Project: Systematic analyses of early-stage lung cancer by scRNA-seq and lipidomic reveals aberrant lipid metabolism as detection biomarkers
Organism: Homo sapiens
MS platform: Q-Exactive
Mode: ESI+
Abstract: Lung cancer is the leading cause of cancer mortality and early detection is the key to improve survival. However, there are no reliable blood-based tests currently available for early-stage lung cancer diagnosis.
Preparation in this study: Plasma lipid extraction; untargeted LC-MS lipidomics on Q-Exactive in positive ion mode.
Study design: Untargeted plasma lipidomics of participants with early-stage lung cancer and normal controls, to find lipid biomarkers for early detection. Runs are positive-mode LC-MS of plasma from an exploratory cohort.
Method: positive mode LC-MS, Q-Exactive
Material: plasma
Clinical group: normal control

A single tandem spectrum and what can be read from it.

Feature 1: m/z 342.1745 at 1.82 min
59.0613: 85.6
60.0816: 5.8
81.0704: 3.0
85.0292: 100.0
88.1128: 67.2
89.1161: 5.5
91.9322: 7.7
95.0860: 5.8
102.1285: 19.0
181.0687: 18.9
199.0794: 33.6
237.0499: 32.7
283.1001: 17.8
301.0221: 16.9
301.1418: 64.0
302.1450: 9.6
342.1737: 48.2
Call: Low-mass fragments fit 102.1285 C6H16N+, 95.0860 C7H11+, 88.1128 C5H14N+, 85.0292 C4H5O2+, 60.0816 C3H10N+, 59.0613 C2H7N2+. Commonly read as 85.0292 (the acylcarnitine marker), though other structures fit. Formula: undetermined. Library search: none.
